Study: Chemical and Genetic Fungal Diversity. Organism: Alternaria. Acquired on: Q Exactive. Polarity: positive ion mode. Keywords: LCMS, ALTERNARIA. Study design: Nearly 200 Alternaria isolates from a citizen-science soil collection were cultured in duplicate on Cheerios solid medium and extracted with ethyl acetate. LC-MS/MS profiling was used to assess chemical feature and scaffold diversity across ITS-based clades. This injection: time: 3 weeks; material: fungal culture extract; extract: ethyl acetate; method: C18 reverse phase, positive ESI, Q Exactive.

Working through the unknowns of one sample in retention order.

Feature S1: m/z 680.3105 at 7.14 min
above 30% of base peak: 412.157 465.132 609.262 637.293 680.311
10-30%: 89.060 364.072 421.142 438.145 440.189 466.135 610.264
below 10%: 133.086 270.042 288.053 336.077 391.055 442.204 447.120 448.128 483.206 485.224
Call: By mass alone: 133.086 C6H13O3+, 89.060 C4H9O2+.

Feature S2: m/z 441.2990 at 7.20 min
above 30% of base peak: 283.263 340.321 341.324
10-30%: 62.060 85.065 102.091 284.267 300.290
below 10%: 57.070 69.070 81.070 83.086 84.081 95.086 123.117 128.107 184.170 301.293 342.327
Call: Composition C28H41O4+; not identified further. This scan alone may not settle the call.

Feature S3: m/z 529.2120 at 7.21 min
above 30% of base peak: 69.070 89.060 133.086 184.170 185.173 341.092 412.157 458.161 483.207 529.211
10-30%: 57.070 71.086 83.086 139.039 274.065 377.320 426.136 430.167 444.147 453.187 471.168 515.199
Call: Precursor loses CH2O2 to 483.207. By mass alone: 139.039 C7H7O3+, 133.086 C6H13O3+, 89.060 C4H9O2+, 83.086 C6H11+, 71.086 C5H11+, 69.070 C5H9+, 57.070 C4H9+. Possible markers: 133.086 (polyethylene glycol unit), 89.060 (polyethylene glycol unit).

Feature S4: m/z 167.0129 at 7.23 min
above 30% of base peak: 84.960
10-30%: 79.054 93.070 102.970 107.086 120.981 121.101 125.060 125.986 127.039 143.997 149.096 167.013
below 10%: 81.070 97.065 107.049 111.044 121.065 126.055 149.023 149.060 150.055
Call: Reads as calcium adduct ion (CaC5H7N2O2+). This scan alone may not settle the call. (p = 0.87)

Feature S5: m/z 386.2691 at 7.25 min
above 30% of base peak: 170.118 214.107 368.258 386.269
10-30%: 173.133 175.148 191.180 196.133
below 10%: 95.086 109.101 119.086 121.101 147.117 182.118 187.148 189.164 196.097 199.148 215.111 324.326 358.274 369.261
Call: C24H36NO3+; most likely C24H35NO3 as [M+H]+. No structure assigned. (p = 0.91).
Peak assignments: 386.269 C24H36NO3+ precursor | 368.258 C24H34NO2+ (loss of H2O) | 358.274 C23H36NO2+ (loss of CO) | 199.148 C15H19+ (loss of C9H17NO3) | 196.133 C11H18NO2+ (loss of C13H18O) | 196.097 C10H14NO3+ (loss of C14H22) | 191.180 C14H23+ (loss of C10H13NO3) | 189.164 C14H21+ (loss of C10H15NO3) | 187.148 C14H19+ (loss of C10H17NO3) | 182.118 C10H16NO2+ | 175.148 C13H19+ | 173.133 C13H17+ | 170.118 C9H16NO2+ | 147.117 C11H15+ | 121.101 C9H13+ | 119.086 C9H11+ | 109.101 C8H13+ | 95.086 C7H11+

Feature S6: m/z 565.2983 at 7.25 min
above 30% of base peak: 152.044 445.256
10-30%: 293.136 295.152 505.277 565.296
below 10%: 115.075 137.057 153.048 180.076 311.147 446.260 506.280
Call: Ranked ion formulas (unconfirmed): C28H46NaO10+ 0.21. Precursor loses C2H4O2 to 505.277.

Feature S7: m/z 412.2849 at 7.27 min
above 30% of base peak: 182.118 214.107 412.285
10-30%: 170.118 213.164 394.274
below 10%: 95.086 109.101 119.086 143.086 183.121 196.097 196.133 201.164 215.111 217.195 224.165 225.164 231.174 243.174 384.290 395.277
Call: Composition C26H38NO3+; not identified further. Likely class: Prenol lipids. (p = 0.99).
Peak assignments: 412.285 C26H38NO3+ precursor | 394.274 C26H36NO2+ (loss of H2O) | 384.290 C25H38NO2+ (loss of CO) | 231.174 C16H23O+ (loss of C10H15NO2) | 225.164 C17H21+ (loss of C9H17NO3) | 224.165 C13H22NO2+ (loss of C13H16O) | 217.195 C16H25+ (loss of C10H13NO3) | 213.164 C16H21+ (loss of C10H17NO3) | 201.164 C15H21+ | 196.133 C11H18NO2+ | 196.097 C10H14NO3+ | 182.118 C10H16NO2+ | 170.118 C9H16NO2+ | 143.086 C11H11+ | 119.086 C9H11+ | 109.101 C8H13+

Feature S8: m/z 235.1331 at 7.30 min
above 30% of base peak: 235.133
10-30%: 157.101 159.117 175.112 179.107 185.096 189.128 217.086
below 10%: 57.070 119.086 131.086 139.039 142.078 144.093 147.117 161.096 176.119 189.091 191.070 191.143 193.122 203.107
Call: C14H19O3+; most likely C14H18O3 as [M+H]+. No structure assigned. Likely class: Pyrans. (p = 0.90).
Structure candidates for C14H18O3 [M+H]+, most likely first: Phomenin B, CC=C(C)C=C(C)c1cc(OC)c(C)c(=O)o1, p=0.28 | CC=C(C)C=C(C)c1oc(=O)cc(OC)c1C, p=0.14 | CCC=C(C)C=Cc1cc(OC)c(C)c(=O)o1, p=0.04 | not listed, p=0.54
Peak assignments: 235.133 C14H19O3+ precursor | 203.107 C13H15O2+ (loss of CH4O) | 193.122 C12H17O2+ (loss of C2H2O) | 191.143 C13H19O+ (loss of CO2) | 191.070 C11H11O3+ (loss of C3H8) | 189.128 C13H17O+ (loss of CH2O2) | 189.091 C12H13O2+ (loss of C2H6O) | 185.096 C13H13O+ (loss of CH6O2) | 179.107 C11H15O2+ (loss of C3H4O) | 176.119 C12H16O+• | 175.112 C12H15O+ (loss of C2H4O2) | 161.096 C11H13O+ (loss of C3H6O2) | 159.117 C12H15+ (loss of C2H4O3) | 157.101 C12H13+ (loss of C2H6O3) | 147.117 C11H15+ (loss of C3H4O3) | 144.093 C11H12+• | 142.078 C11H10+• | 139.039 C7H7O3+ (loss of C7H12) | 131.086 C10H11+ (loss of C4H8O3) | 119.086 C9H11+ (loss of C5H8O3) | 57.070 C4H9+ (loss of C10H10O3)

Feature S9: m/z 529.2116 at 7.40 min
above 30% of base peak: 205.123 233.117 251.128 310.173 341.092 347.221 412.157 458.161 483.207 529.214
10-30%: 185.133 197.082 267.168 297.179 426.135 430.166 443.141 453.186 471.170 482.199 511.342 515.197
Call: Precursor loses CH2O2 to 483.207.

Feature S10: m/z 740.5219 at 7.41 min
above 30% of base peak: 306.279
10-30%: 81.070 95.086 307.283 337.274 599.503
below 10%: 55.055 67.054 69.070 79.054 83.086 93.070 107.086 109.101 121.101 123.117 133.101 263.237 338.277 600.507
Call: C41H75NO8P+; most likely C41H74NO8P as [M+H]+. No structure assigned. Likely class: Glycerophospholipids. (p = 0.99).
Structure candidates for C41H74NO8P [M+H]+, most likely first: LNAPE 18:2/N-18:2, CCCCCC=CCC=CCCCCCCCC(=O)NCCOP(=O)(O)OCC(O)COC(=O)CCCCCCCC=CCC=CCCCCC, p=0.30 | not listed, p=0.70
Peak assignments: 599.503 C39H67O4+ (loss of C2H8NO4P) | 337.274 C21H37O3+ | 306.279 C20H36NO+ | 109.101 C8H13+ | 95.086 C7H11+ | 81.070 C6H9+ | 69.070 C5H9+ | 67.054 C5H7+

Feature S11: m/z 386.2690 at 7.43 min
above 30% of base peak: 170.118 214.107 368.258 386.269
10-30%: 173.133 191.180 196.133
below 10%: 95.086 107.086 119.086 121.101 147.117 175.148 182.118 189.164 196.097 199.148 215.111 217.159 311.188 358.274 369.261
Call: C24H36NO3+; most likely C24H35NO3 as [M+H]+. No structure assigned. (p = 0.92).
Peak assignments: 386.269 C24H36NO3+ precursor | 368.258 C24H34NO2+ (loss of H2O) | 358.274 C23H36NO2+ (loss of CO) | 217.159 C15H21O+ (loss of C9H15NO2) | 199.148 C15H19+ (loss of C9H17NO3) | 196.133 C11H18NO2+ (loss of C13H18O) | 196.097 C10H14NO3+ (loss of C14H22) | 191.180 C14H23+ (loss of C10H13NO3) | 189.164 C14H21+ (loss of C10H15NO3) | 182.118 C10H16NO2+ | 175.148 C13H19+ | 173.133 C13H17+ | 170.118 C9H16NO2+ | 147.117 C11H15+ | 121.101 C9H13+ | 119.086 C9H11+ | 107.086 C8H11+ | 95.086 C7H11+

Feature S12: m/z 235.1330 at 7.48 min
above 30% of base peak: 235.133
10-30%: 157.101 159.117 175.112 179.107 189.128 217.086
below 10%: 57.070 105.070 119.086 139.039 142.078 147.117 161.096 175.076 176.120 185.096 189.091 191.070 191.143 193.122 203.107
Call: C14H19O3+; most likely C14H18O3 as [M+H]+. No structure assigned. Likely class: Pyrans. (p = 0.89).
Structure candidates for C14H18O3 [M+H]+, most likely first: Phomenin B, CC=C(C)C=C(C)c1cc(OC)c(C)c(=O)o1, p=0.28 | CC=C(C)C=C(C)c1oc(=O)cc(OC)c1C, p=0.14 | CCC=C(C)C=Cc1cc(OC)c(C)c(=O)o1, p=0.04 | not listed, p=0.54
Peak assignments: 235.133 C14H19O3+ precursor | 203.107 C13H15O2+ (loss of CH4O) | 193.122 C12H17O2+ (loss of C2H2O) | 191.143 C13H19O+ (loss of CO2) | 191.070 C11H11O3+ (loss of C3H8) | 189.128 C13H17O+ (loss of CH2O2) | 189.091 C12H13O2+ (loss of C2H6O) | 185.096 C13H13O+ (loss of CH6O2) | 179.107 C11H15O2+ (loss of C3H4O) | 176.120 C12H16O+• | 175.112 C12H15O+ (loss of C2H4O2) | 175.076 C11H11O2+ (loss of C3H8O) | 161.096 C11H13O+ (loss of C3H6O2) | 159.117 C12H15+ (loss of C2H4O3) | 157.101 C12H13+ (loss of C2H6O3) | 147.117 C11H15+ (loss of C3H4O3) | 142.078 C11H10+• | 139.039 C7H7O3+ (loss of C7H12) | 119.086 C9H11+ (loss of C5H8O3) | 105.070 C8H9+ (loss of C6H10O3) | 57.070 C4H9+ (loss of C10H10O3)

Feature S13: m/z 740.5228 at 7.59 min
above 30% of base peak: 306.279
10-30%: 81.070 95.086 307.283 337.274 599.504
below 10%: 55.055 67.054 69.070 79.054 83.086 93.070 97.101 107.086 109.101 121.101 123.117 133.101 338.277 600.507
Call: C41H75NO8P+; most likely C41H74NO8P as [M+H]+. No structure assigned. Likely class: Glycerophospholipids. (p = 0.99).
Structure candidates for C41H74NO8P [M+H]+, most likely first: LNAPE 18:2/N-18:2, CCCCCC=CCC=CCCCCCCCC(=O)NCCOP(=O)(O)OCC(O)COC(=O)CCCCCCCC=CCC=CCCCCC, p=0.30 | not listed, p=0.70
Peak assignments: 599.504 C39H67O4+ (loss of C2H8NO4P) | 337.274 C21H37O3+ | 306.279 C20H36NO+ | 109.101 C8H13+ | 95.086 C7H11+ | 81.070 C6H9+ | 69.070 C5H9+ | 67.054 C5H7+

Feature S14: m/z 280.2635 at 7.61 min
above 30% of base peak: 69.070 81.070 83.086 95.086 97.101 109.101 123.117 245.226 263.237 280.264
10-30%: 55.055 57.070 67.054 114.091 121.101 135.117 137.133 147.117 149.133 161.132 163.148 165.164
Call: A weak lead: FA 18:2 amide, C18H33NO, [M+H]+. (p = 0.66).
Peak assignments: 280.264 C18H34NO+ precursor | 263.237 C18H31O+ (loss of NH3) | 245.226 C18H29+ (loss of H2O + NH3) | 165.164 C12H21+ (loss of C6H13NO) | 163.148 C12H19+ (loss of C6H15NO) | 149.133 C11H17+ (loss of C7H17NO) | 147.117 C11H15+ (loss of C7H19NO) | 137.133 C10H17+ (loss of C8H17NO) | 135.117 C10H15+ (loss of C8H19NO) | 123.117 C9H15+ (loss of C9H19NO) | 121.101 C9H13+ (loss of C9H21NO) | 114.091 C6H12NO+ (loss of C12H22) | 109.101 C8H13+ (loss of C10H21NO) | 97.101 C7H13+ (loss of C11H21NO) | 95.086 C7H11+ (loss of C11H23NO) | 83.086 C6H11+ (loss of C12H23NO) | 81.070 C6H9+ (loss of C12H25NO) | 69.070 C5H9+ | 67.054 C5H7+ | 57.070 C4H9+ | 55.055 C4H7+

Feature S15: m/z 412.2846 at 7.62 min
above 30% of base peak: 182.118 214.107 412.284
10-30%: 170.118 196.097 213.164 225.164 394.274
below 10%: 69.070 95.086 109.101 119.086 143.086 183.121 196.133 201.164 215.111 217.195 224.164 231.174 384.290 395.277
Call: Composition C26H38NO3+; not identified further. Likely class: Prenol lipids. (p = 0.99).
Peak assignments: 412.284 C26H38NO3+ precursor | 394.274 C26H36NO2+ (loss of H2O) | 384.290 C25H38NO2+ (loss of CO) | 231.174 C16H23O+ (loss of C10H15NO2) | 225.164 C17H21+ (loss of C9H17NO3) | 224.164 C13H22NO2+ (loss of C13H16O) | 217.195 C16H25+ (loss of C10H13NO3) | 213.164 C16H21+ (loss of C10H17NO3) | 201.164 C15H21+ | 196.133 C11H18NO2+ | 196.097 C10H14NO3+ | 182.118 C10H16NO2+ | 170.118 C9H16NO2+ | 143.086 C11H11+ | 119.086 C9H11+ | 109.101 C8H13+ | 95.086 C7H11+ | 69.070 C5H9+

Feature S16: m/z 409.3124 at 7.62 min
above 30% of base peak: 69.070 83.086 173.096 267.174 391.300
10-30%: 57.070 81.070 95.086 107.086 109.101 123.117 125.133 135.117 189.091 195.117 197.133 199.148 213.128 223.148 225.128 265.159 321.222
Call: Tentative composition C28H41O2+. (p = 0.81).
Peak assignments: 391.300 C28H39O+ (loss of H2O) | 321.222 C23H29O+ (loss of C5H12O) | 267.174 C19H23O+ (loss of C9H18O) | 265.159 C19H21O+ (loss of C9H20O) | 225.128 C16H17O+ (loss of C12H24O) | 223.148 C17H19+ (loss of C11H22O2) | 213.128 C15H17O+ (loss of C13H24O) | 199.148 C15H19+ | 197.133 C15H17+ | 195.117 C15H15+ | 189.091 C12H13O2+ | 173.096 C12H13O+ | 135.117 C10H15+ | 125.133 C9H17+ | 123.117 C9H15+ | 109.101 C8H13+ | 107.086 C8H11+ | 95.086 C7H11+ | 83.086 C6H11+ | 81.070 C6H9+ | 69.070 C5H9+ | 57.070 C4H9+

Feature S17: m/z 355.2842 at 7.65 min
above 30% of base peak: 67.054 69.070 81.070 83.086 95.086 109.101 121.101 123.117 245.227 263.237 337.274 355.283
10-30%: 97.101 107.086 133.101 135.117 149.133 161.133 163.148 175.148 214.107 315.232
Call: C21H39O4+; most likely C21H38O4 as [M+H]+. No structure assigned. (p = 0.97).
Peak assignments: 355.283 C21H39O4+ precursor | 337.274 C21H37O3+ (loss of H2O) | 263.237 C18H31O+ (loss of C3H8O3) | 245.227 C18H29+ (loss of C3H10O4) | 175.148 C13H19+ (loss of C8H20O4) | 163.148 C12H19+ (loss of C9H20O4) | 161.133 C12H17+ (loss of C9H22O4) | 149.133 C11H17+ | 135.117 C10H15+ | 133.101 C10H13+ | 123.117 C9H15+ | 121.101 C9H13+ | 109.101 C8H13+ | 107.086 C8H11+ | 97.101 C7H13+ | 95.086 C7H11+ | 83.086 C6H11+ | 81.070 C6H9+ | 69.070 C5H9+ | 67.054 C5H7+

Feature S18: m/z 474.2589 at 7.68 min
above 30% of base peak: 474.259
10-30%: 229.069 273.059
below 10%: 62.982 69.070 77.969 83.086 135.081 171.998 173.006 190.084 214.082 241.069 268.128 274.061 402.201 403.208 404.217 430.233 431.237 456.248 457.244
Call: Tentative composition C21H42NNaO7P+. This spectrum alone may not be enough to confirm it.

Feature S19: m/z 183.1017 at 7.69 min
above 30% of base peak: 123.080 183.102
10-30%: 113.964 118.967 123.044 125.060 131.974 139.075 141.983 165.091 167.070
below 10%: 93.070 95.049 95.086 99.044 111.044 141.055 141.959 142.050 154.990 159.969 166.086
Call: C10H15O3+; most likely C10H14O3 as [M+H]+. No structure assigned. (p = 0.74).
Peak assignments: 183.102 C10H15O3+ precursor | 167.070 C9H11O3+ (loss of CH4) | 165.091 C10H13O2+ (loss of H2O) | 141.055 C7H9O3+ (loss of C3H6) | 139.075 C8H11O2+ (loss of C2H4O) | 125.060 C7H9O2+ (loss of C3H6O) | 123.080 C8H11O+ (loss of C2H4O2) | 123.044 C7H7O2+ (loss of C3H8O) | 111.044 C6H7O2+ (loss of C4H8O) | 99.044 C5H7O2+ (loss of C5H8O) | 95.086 C7H11+ (loss of C3H4O3) | 95.049 C6H7O+ (loss of C4H8O2) | 93.070 C7H9+ (loss of C3H6O3)

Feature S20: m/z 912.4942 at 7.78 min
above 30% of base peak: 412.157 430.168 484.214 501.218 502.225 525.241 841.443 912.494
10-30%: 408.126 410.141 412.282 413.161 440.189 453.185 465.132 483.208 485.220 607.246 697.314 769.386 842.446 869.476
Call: Not annotated.

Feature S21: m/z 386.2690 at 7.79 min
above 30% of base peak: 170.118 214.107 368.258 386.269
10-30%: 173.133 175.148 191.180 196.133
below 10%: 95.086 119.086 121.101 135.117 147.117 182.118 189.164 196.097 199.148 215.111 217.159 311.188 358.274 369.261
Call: C24H36NO3+; most likely C24H35NO3 as [M+H]+. No structure assigned. (p = 0.92).
Peak assignments: 386.269 C24H36NO3+ precursor | 368.258 C24H34NO2+ (loss of H2O) | 358.274 C23H36NO2+ (loss of CO) | 217.159 C15H21O+ (loss of C9H15NO2) | 199.148 C15H19+ (loss of C9H17NO3) | 196.133 C11H18NO2+ (loss of C13H18O) | 196.097 C10H14NO3+ (loss of C14H22) | 191.180 C14H23+ (loss of C10H13NO3) | 189.164 C14H21+ (loss of C10H15NO3) | 182.118 C10H16NO2+ | 175.148 C13H19+ | 173.133 C13H17+ | 170.118 C9H16NO2+ | 147.117 C11H15+ | 135.117 C10H15+ | 121.101 C9H13+ | 119.086 C9H11+ | 95.086 C7H11+

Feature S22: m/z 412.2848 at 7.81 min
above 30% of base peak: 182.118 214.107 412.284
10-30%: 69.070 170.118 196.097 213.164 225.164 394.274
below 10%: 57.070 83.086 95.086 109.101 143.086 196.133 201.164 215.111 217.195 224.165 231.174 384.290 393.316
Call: Composition C26H38NO3+; not identified further. Likely class: Prenol lipids. (p = 0.99).
Peak assignments: 412.284 C26H38NO3+ precursor | 394.274 C26H36NO2+ (loss of H2O) | 384.290 C25H38NO2+ (loss of CO) | 231.174 C16H23O+ (loss of C10H15NO2) | 225.164 C17H21+ (loss of C9H17NO3) | 224.165 C13H22NO2+ (loss of C13H16O) | 217.195 C16H25+ (loss of C10H13NO3) | 213.164 C16H21+ (loss of C10H17NO3) | 201.164 C15H21+ | 196.133 C11H18NO2+ | 196.097 C10H14NO3+ | 182.118 C10H16NO2+ | 170.118 C9H16NO2+ | 143.086 C11H11+ | 109.101 C8H13+ | 95.086 C7H11+ | 83.086 C6H11+ | 69.070 C5H9+ | 57.070 C4H9+
